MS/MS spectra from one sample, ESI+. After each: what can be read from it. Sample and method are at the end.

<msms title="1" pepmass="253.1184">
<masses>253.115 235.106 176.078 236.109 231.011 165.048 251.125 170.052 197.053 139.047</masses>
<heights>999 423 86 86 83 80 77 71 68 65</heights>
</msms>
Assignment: Best ion formula, uncertain: C12H17N2O4+. A better scan would help confirm this. RT 70 s.

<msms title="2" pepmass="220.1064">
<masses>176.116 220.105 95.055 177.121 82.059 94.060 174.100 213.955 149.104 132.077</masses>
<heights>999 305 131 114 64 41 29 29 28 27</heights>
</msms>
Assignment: Mass differences fit CO2 to 176.116. Ranked ion formulas (unconfirmed): C11H14N3O2+ (score 0.09, explains 42%). RT 38 s.

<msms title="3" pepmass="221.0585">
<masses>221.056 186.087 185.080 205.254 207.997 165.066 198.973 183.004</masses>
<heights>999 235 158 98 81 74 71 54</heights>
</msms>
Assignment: Composition C10H10ClN4+; not identified further. A better scan would help confirm this. RT 82 s.

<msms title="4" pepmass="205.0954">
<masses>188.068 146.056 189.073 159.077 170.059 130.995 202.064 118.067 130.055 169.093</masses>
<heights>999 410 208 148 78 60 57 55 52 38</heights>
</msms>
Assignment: Composition C11H13N2O2+; not identified further. A better scan would help confirm this. RT 76 s.

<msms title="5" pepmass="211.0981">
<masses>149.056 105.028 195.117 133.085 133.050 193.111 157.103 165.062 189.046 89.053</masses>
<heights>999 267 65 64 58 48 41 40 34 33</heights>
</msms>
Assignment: Composition C11H15O4+; not identified further. A better scan would help confirm this. Much of the strong signal is not assigned to this ion. RT 57 s.

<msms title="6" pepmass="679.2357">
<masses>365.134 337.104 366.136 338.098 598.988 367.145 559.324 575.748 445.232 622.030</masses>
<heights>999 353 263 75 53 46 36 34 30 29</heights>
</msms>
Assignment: Ranked ion formulas (unconfirmed): C36H39O13+ (score 0.14, explains 70%). RT 8 s.

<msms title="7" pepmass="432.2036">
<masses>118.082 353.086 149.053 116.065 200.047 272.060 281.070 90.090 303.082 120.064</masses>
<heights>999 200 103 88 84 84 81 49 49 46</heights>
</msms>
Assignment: Best ion formula, uncertain: C23H30NO7+. A better scan would help confirm this. RT 18 s.

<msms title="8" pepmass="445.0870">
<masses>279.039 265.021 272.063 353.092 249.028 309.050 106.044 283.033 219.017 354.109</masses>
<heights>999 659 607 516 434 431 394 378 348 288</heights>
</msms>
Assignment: Likely metal adduct ion. RT 14 s.

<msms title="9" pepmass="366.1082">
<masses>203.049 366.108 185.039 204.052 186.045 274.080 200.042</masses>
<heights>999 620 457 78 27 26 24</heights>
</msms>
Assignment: Ranked ion formulas (unconfirmed): C19H16N3O5+ (score 0.39, explains 100%). RT 15 s.

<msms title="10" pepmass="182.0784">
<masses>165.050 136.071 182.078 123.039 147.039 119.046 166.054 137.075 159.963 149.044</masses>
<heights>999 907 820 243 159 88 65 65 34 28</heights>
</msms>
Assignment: Best ion formula, uncertain: C7H13NNaO3+. A better scan would help confirm this. RT 22 s.
Annotated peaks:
  m/z 182.078 C7H13NNaO3+ precursor
  m/z 136.071 C6H11NNaO+ (CH2O2 lost)
  m/z 123.039 C5H8NaO2+ (C2H5NO lost)
  m/z 119.046 C6H8NaO+ (CH5NO2 lost)

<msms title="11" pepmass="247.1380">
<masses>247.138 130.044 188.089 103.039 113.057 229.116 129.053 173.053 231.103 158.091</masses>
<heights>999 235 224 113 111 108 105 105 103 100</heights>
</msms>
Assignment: Best ion formula, uncertain: C9H19N4O4+. A better scan would help confirm this. RT 20 s.

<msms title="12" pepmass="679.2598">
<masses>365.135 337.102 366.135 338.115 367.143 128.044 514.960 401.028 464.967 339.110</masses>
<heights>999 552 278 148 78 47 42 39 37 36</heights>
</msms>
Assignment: Not annotated. RT 55 s.

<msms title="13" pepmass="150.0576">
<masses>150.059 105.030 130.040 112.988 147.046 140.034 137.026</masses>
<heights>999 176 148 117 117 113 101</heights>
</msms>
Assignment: Best ion formula, uncertain: C5H12NO2S+. A better scan would help confirm this. RT 32 s.

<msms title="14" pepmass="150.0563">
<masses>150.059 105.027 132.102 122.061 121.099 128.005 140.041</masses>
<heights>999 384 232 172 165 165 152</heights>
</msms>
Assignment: Best ion formula, uncertain: C8H8NO2+. May be an in-source fragment. RT 53 s.

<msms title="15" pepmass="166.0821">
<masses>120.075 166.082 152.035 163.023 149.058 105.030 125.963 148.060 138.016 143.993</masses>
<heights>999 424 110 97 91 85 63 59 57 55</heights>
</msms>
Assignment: Ranked ion formulas (unconfirmed): C4H12N3O4+ (score 0.62, explains 34%). The first would be C4H11N3O4 as [M+H]+. Assuming C4H12N3O4+: fragments: 120.075 C3H10N3O2+, 105.030 C2H5N2O3+. RT 33 s.

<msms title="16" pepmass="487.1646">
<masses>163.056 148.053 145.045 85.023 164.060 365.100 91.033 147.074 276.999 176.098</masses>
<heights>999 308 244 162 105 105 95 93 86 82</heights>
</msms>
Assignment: Composition C18H31O15+; not identified further. A better scan would help confirm this. Much of the strong signal is not assigned to this ion. RT 18 s.

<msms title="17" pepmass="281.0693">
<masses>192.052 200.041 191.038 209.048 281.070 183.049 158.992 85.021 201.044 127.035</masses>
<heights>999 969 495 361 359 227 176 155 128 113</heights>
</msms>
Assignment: Likely calcium adduct ion: CaC12H17O5+. RT 15 s.

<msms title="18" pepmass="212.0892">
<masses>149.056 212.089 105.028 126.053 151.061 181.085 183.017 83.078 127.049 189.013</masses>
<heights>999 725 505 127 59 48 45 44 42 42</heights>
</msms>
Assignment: Likely formula C10H10O4 ([M+NH4]+, ion C10H14NO4+). Much of the strong signal is not assigned to this ion. RT 33 s.

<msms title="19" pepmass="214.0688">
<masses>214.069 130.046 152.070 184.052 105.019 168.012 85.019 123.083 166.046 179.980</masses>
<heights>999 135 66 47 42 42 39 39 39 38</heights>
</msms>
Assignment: Best ion formula, uncertain: C9H12NO5+. A better scan would help confirm this. RT 21 s.

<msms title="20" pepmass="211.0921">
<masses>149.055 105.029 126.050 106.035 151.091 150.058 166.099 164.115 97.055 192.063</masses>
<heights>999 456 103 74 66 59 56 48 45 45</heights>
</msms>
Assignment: Best ion formula, uncertain: C9H16NaO4+. A better scan would help confirm this. RT 28 s.
Annotated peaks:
  m/z 149.055 C7H10NaO2+ (C2H6O2 lost)

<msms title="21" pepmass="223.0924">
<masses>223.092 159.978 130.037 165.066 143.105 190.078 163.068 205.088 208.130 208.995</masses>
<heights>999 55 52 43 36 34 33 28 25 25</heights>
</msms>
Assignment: Best ion formula, uncertain: C10H16NaO4+. A better scan would help confirm this. RT 124 s.

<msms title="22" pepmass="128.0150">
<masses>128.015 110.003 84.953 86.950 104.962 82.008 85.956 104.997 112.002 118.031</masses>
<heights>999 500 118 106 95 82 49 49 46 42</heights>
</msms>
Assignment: Composition C5H6NOS+; not identified further. A better scan would help confirm this. RT 12 s.

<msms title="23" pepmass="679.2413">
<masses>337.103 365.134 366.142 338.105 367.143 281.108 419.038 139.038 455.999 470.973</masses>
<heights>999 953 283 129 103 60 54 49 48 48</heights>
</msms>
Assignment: Best ion formula, uncertain: C35H35N8O5S+. A better scan would help confirm this. RT 80 s.
Annotated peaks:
  m/z 139.038 C7H7O3+
Structure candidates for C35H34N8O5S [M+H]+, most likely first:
  [C-]#[N+]C(=Cc1cc2c(s1)-c1ccc(N(C)CCOC(=O)NCc3ccc(COc4nc(N)nc5nc[nH]c45)cc3)cc1C2(C)C)C(=O)OC (7%)
  COC(=O)C(C#N)=Cc1cc2c(s1)-c1ccc(N(C)CCOC(=O)NCc3ccc(COc4nc(N)nc5nc[nH]c45)cc3)cc1C2(C)C (3%)
  none of these (90%)

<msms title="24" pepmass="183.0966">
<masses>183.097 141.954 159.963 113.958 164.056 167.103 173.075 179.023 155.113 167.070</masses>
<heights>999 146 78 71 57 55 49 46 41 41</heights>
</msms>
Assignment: Likely inorganic or metal-containing ion. A better scan would help confirm this. RT 83 s.

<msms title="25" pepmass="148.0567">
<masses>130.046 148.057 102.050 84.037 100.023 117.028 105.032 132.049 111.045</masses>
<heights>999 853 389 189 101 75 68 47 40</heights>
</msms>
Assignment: Best ion formula, uncertain: C3H11NNaO4+. Another ion of the same compound would help confirm this. RT 17 s.
Annotated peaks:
  m/z 148.057 C3H11NNaO4+ precursor
  m/z 130.046 C3H9NNaO3+ (H2O lost)

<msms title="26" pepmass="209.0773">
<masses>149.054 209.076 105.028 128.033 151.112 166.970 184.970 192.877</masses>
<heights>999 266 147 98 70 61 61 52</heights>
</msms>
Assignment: Best ion formula, uncertain: C9H14NaO4+. A better scan would help confirm this. Much of the strong signal is not assigned to this ion. RT 65 s.

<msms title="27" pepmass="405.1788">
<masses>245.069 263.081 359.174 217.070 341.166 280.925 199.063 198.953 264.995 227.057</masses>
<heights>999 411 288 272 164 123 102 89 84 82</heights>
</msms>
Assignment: Best ion formula, uncertain: C24H25N2O4+. A better scan would help confirm this. RT 91 s.
Annotated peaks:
  m/z 359.174 C23H23N2O2+ (CH2O2 lost)
  m/z 341.166 C23H21N2O+ (CH2O2 + H2O lost)
  m/z 263.081 C16H11N2O2+
  m/z 245.069 C16H9N2O+

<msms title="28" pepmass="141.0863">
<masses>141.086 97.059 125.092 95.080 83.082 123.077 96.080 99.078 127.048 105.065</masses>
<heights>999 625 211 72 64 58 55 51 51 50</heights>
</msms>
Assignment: Mass differences fit CH2O2 to 95.080. RT 102 s.

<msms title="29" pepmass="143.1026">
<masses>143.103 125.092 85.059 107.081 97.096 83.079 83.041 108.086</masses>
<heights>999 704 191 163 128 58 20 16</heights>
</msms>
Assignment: Best ion formula, uncertain: C6H16NaO2+. Another ion of the same compound would help confirm this. RT 93 s.
Annotated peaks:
  m/z 143.103 C6H16NaO2+ precursor
  m/z 125.092 C6H14NaO+ (H2O lost)

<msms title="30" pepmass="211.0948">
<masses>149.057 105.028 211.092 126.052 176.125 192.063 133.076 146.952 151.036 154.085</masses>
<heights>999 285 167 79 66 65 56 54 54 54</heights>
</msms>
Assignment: Composition C11H15O4+; not identified further. A better scan would help confirm this. Much of the strong signal is not assigned to this ion. RT 28 s.

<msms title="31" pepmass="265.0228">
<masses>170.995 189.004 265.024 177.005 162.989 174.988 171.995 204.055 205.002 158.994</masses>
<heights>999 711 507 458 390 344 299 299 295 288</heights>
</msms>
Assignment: Mass differences fit C2H4O2 to 205.002. RT 14 s.

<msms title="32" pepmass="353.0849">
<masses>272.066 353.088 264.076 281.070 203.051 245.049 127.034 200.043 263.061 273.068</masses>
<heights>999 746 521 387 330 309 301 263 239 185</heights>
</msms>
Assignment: Ranked ion formulas (unconfirmed): C10H18N4O8P+ (score 0.21, explains 92%). RT 14 s.

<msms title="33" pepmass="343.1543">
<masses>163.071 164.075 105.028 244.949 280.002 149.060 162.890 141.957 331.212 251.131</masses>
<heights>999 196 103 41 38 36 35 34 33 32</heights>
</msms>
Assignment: Composition C20H23O5+; not identified further. A better scan would help confirm this. Much of the strong signal is not assigned to this ion. RT 10 s.

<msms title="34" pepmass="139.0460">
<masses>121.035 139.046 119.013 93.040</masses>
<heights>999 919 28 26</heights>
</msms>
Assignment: Best ion formula, uncertain: C4H8N2NaO2+. RT 16 s.
Annotated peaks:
  m/z 139.046 C4H8N2NaO2+ precursor
  m/z 121.035 C4H6N2NaO+ (H2O lost)

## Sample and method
Organism: Homo sapiens
Mass spectrometer: maXis
This injection: material: skin; clinical group: healthy
Dataset: DrugMetabolism
Repository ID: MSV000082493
